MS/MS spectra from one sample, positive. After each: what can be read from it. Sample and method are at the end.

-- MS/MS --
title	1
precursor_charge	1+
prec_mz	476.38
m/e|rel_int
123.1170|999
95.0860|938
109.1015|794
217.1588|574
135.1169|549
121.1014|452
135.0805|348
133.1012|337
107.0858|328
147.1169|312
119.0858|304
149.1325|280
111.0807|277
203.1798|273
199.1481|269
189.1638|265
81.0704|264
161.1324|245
The ion is C30H51O4+. What was isolated is the M+1 isotope of that ion. Estimated probability 0.94. RT = 5.3 min

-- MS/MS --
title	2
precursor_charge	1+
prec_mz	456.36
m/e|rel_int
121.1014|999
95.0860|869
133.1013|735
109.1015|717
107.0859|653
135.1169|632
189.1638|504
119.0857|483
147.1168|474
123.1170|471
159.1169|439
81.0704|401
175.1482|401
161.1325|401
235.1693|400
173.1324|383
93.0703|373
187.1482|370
Fragments with one fitting formula: 119.0857 C9H11+, 109.1015 C8H13+, 107.0859 C8H11+, 95.0860 C7H11+, 93.0703 C7H9+, 81.0704 C6H9+. RT = 5.4 min

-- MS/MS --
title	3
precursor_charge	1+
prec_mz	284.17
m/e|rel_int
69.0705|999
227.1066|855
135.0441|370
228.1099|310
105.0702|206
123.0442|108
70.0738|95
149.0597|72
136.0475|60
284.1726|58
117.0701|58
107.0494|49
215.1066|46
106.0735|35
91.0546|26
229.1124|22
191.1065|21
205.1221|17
Fragments with one fitting formula: 105.0702 C8H9+, 69.0705 C5H9+. RT = 5.3 min

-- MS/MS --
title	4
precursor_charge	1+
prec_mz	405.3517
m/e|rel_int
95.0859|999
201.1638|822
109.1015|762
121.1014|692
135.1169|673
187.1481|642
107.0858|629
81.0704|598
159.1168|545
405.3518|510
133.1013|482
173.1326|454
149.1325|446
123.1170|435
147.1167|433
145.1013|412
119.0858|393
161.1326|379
Fragments with one fitting formula: 119.0858 C9H11+, 109.1015 C8H13+, 107.0858 C8H11+, 95.0859 C7H11+, 81.0704 C6H9+. RT = 5.5 min

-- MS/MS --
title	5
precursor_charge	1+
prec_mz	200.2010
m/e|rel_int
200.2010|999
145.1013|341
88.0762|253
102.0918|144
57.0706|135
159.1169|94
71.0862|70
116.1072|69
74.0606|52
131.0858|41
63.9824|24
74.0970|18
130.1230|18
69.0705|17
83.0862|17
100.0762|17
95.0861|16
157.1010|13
Fragments with one fitting formula: 130.1230 C7H16NO+, 116.1072 C6H14NO+, 102.0918 C5H12NO+, 88.0762 C4H10NO+, 74.0970 C4H12N+, 74.0606 C3H8NO+, 71.0862 C5H11+, 69.0705 C5H9+, 57.0706 C4H9+. RT = 5.4 min

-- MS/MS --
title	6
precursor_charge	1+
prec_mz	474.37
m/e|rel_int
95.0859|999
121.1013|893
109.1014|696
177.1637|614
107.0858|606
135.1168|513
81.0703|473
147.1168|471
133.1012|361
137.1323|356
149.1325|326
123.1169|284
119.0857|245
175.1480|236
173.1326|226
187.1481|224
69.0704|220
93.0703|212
Fragments with one fitting formula: 137.1323 C10H17+, 119.0857 C9H11+, 109.1014 C8H13+, 107.0858 C8H11+, 95.0859 C7H11+, 93.0703 C7H9+, 81.0703 C6H9+, 69.0704 C5H9+. RT = 5.5 min

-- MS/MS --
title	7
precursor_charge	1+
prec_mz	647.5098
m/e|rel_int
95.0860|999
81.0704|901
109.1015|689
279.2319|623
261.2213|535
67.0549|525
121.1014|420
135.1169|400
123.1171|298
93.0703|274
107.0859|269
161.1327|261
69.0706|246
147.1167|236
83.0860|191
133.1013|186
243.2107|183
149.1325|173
Fragments with one fitting formula: 109.1015 C8H13+, 107.0859 C8H11+, 95.0860 C7H11+, 93.0703 C7H9+, 83.0860 C6H11+, 81.0704 C6H9+, 69.0706 C5H9+, 67.0549 C5H7+. RT = 5.4 min

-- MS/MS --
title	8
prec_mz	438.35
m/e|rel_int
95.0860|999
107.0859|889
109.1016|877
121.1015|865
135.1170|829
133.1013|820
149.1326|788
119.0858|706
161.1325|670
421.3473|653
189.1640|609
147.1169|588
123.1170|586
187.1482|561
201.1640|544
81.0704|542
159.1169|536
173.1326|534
Fragments with one fitting formula: 119.0858 C9H11+, 109.1016 C8H13+, 107.0859 C8H11+, 95.0860 C7H11+, 81.0704 C6H9+. RT = 5.4 min

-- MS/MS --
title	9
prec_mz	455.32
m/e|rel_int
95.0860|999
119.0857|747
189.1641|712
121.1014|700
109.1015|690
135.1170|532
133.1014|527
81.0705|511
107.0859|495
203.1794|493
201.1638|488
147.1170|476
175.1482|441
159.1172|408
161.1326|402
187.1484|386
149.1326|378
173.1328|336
Fragments with one fitting formula: 119.0857 C9H11+, 109.1015 C8H13+, 107.0859 C8H11+, 95.0860 C7H11+, 81.0705 C6H9+. RT = 5.6 min

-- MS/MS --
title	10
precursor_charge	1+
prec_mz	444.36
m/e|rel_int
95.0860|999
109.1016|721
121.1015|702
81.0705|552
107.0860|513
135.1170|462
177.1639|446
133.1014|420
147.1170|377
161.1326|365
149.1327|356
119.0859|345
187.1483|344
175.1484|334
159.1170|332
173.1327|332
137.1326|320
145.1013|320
Fragments with one fitting formula: 137.1326 C10H17+, 119.0859 C9H11+, 109.1016 C8H13+, 107.0860 C8H11+, 95.0860 C7H11+, 81.0705 C6H9+. RT = 5.6 min

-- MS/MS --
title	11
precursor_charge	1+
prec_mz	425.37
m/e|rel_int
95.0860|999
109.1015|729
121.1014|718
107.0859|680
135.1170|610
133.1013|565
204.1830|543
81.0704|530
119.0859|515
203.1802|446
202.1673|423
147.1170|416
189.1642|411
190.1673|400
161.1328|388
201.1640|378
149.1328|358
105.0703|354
Fragments with one fitting formula: 119.0859 C9H11+, 109.1015 C8H13+, 107.0859 C8H11+, 105.0703 C8H9+, 95.0860 C7H11+, 81.0704 C6H9+. RT = 5.5 min

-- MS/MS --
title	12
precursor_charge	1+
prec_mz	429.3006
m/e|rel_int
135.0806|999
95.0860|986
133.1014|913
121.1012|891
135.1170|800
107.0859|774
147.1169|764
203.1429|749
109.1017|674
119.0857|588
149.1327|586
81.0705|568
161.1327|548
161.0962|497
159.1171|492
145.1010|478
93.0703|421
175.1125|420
Fragments with one fitting formula: 135.0806 C9H11O+, 119.0857 C9H11+, 109.1017 C8H13+, 107.0859 C8H11+, 95.0860 C7H11+, 93.0703 C7H9+, 81.0705 C6H9+. RT = 5.5 min

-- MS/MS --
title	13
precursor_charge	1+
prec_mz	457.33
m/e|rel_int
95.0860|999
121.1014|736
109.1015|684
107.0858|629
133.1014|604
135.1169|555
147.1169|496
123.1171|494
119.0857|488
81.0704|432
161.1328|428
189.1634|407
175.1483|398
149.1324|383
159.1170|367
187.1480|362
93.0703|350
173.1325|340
Fragments with one fitting formula: 119.0857 C9H11+, 109.1015 C8H13+, 107.0858 C8H11+, 95.0860 C7H11+, 93.0703 C7H9+, 81.0704 C6H9+. RT = 5.3 min

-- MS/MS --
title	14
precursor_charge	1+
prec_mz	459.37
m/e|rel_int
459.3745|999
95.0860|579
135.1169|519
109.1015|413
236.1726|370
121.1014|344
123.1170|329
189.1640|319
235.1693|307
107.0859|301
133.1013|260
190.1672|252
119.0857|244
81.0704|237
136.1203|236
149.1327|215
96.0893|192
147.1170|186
Fragments with one fitting formula: 119.0857 C9H11+, 109.1015 C8H13+, 107.0859 C8H11+, 95.0860 C7H11+, 81.0704 C6H9+. RT = 5.3 min

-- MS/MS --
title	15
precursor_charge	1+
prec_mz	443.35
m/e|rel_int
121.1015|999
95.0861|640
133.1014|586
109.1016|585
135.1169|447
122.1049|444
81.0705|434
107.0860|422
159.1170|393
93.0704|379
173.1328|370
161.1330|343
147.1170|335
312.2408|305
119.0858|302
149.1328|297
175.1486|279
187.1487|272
Fragments with one fitting formula: 119.0858 C9H11+, 109.1016 C8H13+, 107.0860 C8H11+, 95.0861 C7H11+, 93.0704 C7H9+, 81.0705 C6H9+. RT = 5.4 min

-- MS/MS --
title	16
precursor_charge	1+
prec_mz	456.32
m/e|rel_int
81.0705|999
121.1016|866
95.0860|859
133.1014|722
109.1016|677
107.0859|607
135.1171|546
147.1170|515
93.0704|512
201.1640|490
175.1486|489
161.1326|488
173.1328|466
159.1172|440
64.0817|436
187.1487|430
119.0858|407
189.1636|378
Best ion formula, uncertain: C29H43O4+. What was isolated is the M+1 isotope of that ion. Estimated probability 0.81. RT = 5.5 min

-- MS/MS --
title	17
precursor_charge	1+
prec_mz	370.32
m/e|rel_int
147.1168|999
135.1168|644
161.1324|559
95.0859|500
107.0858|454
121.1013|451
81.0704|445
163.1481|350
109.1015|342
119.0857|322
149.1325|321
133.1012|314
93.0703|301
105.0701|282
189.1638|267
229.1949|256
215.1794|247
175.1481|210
Fragments with one fitting formula: 119.0857 C9H11+, 109.1015 C8H13+, 107.0858 C8H11+, 105.0701 C8H9+, 95.0859 C7H11+, 93.0703 C7H9+, 81.0704 C6H9+. RT = 5.6 min

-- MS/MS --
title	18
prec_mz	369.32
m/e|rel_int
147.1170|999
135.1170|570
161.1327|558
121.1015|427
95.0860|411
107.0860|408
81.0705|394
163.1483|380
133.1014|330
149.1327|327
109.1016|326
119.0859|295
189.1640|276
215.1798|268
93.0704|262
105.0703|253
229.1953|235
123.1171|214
Fragments with one fitting formula: 119.0859 C9H11+, 109.1016 C8H13+, 107.0860 C8H11+, 105.0703 C8H9+, 95.0860 C7H11+, 93.0704 C7H9+, 81.0705 C6H9+. RT = 5.6 min

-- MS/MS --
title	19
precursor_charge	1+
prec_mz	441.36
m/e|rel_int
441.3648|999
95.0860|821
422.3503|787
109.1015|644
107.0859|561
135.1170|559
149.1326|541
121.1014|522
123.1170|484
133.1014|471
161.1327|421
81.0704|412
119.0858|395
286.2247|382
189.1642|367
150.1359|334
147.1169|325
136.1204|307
Fragments with one fitting formula: 119.0858 C9H11+, 109.1015 C8H13+, 107.0859 C8H11+, 95.0860 C7H11+, 81.0704 C6H9+. RT = 5.4 min

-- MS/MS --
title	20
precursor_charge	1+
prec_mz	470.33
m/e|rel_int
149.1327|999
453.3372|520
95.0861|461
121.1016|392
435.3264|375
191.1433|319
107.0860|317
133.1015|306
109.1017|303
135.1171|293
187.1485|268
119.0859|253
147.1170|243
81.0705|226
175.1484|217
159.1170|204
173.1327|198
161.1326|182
Fragments with one fitting formula: 119.0859 C9H11+, 109.1017 C8H13+, 107.0860 C8H11+, 95.0861 C7H11+, 81.0705 C6H9+. RT = 5.6 min

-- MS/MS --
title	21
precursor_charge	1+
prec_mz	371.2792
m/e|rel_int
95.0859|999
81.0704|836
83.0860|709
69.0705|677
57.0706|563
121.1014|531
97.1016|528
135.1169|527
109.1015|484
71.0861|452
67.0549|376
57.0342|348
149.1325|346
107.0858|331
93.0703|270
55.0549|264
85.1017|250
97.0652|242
Fragments with one fitting formula: 109.1015 C8H13+, 107.0858 C8H11+, 97.1016 C7H13+, 97.0652 C6H9O+, 95.0859 C7H11+, 93.0703 C7H9+, 85.1017 C6H13+, 83.0860 C6H11+, 81.0704 C6H9+, 71.0861 C5H11+, 69.0705 C5H9+, 67.0549 C5H7+, 57.0706 C4H9+, 57.0342 C3H5O+, 55.0549 C4H7+. RT = 5.6 min

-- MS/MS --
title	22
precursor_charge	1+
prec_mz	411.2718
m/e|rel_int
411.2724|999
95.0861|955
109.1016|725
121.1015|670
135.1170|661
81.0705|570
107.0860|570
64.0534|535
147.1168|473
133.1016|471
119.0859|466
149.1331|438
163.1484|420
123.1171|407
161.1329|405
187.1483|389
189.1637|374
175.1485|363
Fragments with one fitting formula: 119.0859 C9H11+, 109.1016 C8H13+, 107.0860 C8H11+, 95.0861 C7H11+, 81.0705 C6H9+. RT = 5.6 min

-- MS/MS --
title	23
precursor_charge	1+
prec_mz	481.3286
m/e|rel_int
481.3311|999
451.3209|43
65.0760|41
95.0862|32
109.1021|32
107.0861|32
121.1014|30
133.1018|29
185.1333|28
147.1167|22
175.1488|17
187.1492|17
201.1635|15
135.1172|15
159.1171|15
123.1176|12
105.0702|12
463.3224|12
Fragments with one fitting formula: 107.0861 C8H11+, 105.0702 C8H9+, 95.0862 C7H11+. RT = 5.4 min

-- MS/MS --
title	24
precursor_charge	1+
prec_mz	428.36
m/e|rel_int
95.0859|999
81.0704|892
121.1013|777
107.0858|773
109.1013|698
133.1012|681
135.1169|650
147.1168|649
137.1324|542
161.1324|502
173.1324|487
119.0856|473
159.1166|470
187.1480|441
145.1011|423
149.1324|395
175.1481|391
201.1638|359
Best ion formula, uncertain: C29H47O2+. What was isolated is the M+1 isotope of that ion. Estimated probability 0.71. RT = 5.6 min

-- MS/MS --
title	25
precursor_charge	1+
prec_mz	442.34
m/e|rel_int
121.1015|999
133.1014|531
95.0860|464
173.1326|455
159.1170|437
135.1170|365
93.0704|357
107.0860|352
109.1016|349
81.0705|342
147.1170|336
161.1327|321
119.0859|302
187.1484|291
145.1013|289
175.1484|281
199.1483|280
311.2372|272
The ion is C29H45O3+. What was isolated is the M+1 isotope of that ion. Estimated probability 0.92. RT = 5.4 min

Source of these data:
Organism or sample type: Euphorbiaceae
Mass spectrometer: Q-Exactive Plus
Preparation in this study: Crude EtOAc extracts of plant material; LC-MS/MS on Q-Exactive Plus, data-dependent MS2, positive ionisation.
Setting: New Caledonia
Material: plant crude extract
Method: Q-Exactive Plus, ddMS2, positive mode
Extract: ethyl acetate
Dataset: New Caledonian Euphorbiaceae part2
Repository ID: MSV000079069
